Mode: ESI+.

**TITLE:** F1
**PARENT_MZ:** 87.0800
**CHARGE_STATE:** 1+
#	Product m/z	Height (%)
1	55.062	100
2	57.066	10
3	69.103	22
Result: Tentative composition C5H11O+. This scan alone may not settle the call. Much of the strong signal is not assigned to this ion. RT 11.8 min.

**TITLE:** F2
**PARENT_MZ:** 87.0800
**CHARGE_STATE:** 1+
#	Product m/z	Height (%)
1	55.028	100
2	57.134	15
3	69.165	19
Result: Ion formula C5H11O+; adduct and structure open. This scan alone may not settle the call. Much of the strong signal is not assigned to this ion. RT 11.9 min.

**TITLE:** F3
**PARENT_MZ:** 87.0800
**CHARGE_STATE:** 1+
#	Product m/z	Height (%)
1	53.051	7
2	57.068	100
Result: Losses from the precursor: CH2O to 57.068. Tentative composition C5H11O+. This scan alone may not settle the call. RT 11.9 min.

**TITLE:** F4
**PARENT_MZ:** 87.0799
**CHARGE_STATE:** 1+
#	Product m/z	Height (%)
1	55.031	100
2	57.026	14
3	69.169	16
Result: Tentative composition C5H11O+. This scan alone may not settle the call. Much of the strong signal is not assigned to this ion. RT 11.9 min.

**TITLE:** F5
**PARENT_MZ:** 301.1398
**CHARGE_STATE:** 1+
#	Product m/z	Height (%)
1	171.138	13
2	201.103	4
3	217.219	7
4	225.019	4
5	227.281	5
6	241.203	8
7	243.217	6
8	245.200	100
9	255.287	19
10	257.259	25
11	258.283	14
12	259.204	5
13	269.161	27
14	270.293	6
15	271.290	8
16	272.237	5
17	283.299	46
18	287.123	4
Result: Tentative composition C16H22NaO4+. Another ion of the same compound would help confirm this. Much of the strong signal is not assigned to this ion. RT 11.9 min.

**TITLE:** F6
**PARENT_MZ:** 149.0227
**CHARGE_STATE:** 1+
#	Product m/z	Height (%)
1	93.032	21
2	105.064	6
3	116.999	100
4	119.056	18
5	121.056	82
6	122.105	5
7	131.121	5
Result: Tentative composition C8H5O3+. Possibly formed in the source. Much of the strong signal is not assigned to this ion. RT 11.9 min.

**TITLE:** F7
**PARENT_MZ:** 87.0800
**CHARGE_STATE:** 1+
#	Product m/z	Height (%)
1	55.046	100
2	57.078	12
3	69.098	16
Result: Tentative composition C5H11O+. This scan alone may not settle the call. Much of the strong signal is not assigned to this ion. RT 12.0 min.

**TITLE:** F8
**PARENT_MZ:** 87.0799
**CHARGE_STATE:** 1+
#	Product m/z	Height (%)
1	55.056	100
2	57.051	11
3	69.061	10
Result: Likely formula C5H10O ([M+H]+, ion C5H11O+). Much of the strong signal is not assigned to this ion. RT 12.0 min.

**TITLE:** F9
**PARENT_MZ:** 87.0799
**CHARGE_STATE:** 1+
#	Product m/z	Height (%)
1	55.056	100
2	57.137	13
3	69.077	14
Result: Ion formula C5H11O+; adduct and structure open. This scan alone may not settle the call. Much of the strong signal is not assigned to this ion. RT 12.0 min.

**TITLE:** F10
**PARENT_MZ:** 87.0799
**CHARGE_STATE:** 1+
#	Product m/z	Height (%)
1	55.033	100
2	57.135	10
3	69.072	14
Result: Ion formula C5H11O+; adduct and structure open. This scan alone may not settle the call. Much of the strong signal is not assigned to this ion. RT 12.0 min.

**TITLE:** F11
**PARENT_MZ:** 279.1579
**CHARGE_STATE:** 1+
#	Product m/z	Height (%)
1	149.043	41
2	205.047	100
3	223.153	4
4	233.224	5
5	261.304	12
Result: Tentative composition C16H23O4+. This scan alone may not settle the call. Much of the strong signal is not assigned to this ion. RT 12.0 min.

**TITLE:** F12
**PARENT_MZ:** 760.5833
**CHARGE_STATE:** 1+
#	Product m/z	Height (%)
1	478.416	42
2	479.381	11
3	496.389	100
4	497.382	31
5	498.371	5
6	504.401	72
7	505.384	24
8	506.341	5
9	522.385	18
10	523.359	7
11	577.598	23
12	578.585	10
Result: Tentative composition C42H83NO8P+. This scan alone may not settle the call. RT 12.0 min.

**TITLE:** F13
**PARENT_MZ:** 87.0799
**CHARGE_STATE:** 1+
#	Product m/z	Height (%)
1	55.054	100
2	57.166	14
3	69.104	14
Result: Losses from the precursor: CH4O to 55.054. Likely formula C5H10O ([M+H]+, ion C5H11O+). This scan alone may not settle the call. RT 12.1 min.
Candidates for C5H10O [M+H]+, with the chance of each: Pentanal, CCCCC=O (6%); 2-Pentanone, CCCC(C)=O (5%); Isovaleraldehyde, CC(C)CC=O (4%); something else (85%)

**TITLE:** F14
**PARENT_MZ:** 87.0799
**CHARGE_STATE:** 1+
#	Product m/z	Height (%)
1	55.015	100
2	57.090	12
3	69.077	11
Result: Tentative composition C5H11O+. This scan alone may not settle the call. Much of the strong signal is not assigned to this ion. RT 12.1 min.

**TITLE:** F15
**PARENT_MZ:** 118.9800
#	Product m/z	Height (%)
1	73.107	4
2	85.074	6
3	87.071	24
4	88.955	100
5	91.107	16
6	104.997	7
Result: Likely inorganic or metal-containing ion. This scan alone may not settle the call. RT 12.1 min.

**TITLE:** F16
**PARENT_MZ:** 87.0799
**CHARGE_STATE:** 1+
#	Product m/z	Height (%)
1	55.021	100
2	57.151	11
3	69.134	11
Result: Tentative composition C5H11O+. This scan alone may not settle the call. Much of the strong signal is not assigned to this ion. RT 12.1 min.

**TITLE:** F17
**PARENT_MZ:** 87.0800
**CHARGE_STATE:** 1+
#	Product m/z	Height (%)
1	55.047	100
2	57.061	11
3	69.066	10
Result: Tentative composition C5H11O+. This scan alone may not settle the call. Much of the strong signal is not assigned to this ion. RT 12.1 min.

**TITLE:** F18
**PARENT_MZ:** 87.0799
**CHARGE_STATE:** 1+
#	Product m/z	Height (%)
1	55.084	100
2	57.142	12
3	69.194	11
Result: Ion formula C5H11O+; adduct and structure open. This scan alone may not settle the call. Much of the strong signal is not assigned to this ion. RT 12.2 min.

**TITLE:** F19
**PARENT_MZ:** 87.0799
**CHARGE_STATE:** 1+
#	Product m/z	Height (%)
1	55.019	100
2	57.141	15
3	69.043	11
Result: Tentative composition C5H11O+. This scan alone may not settle the call. Much of the strong signal is not assigned to this ion. RT 12.2 min.

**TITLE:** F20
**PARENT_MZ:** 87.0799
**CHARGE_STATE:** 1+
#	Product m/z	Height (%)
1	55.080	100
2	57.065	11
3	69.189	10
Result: Tentative composition C5H11O+. This scan alone may not settle the call. Much of the strong signal is not assigned to this ion. RT 12.2 min.

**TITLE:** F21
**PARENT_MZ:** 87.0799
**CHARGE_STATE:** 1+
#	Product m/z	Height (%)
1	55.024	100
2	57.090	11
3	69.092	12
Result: Tentative composition C5H11O+. This scan alone may not settle the call. Much of the strong signal is not assigned to this ion. RT 12.2 min.

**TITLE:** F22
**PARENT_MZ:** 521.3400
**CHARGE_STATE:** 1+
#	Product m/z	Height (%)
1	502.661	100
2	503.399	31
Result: Tentative composition C26H51NO7P+. The selected precursor is its M+1 isotope peak. RT 12.3 min.

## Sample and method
Sample origin: Homo sapiens
MS platform: LTQ Orbitrap Velos (Thermo Scientific)
Material: maternal plasma
Dataset: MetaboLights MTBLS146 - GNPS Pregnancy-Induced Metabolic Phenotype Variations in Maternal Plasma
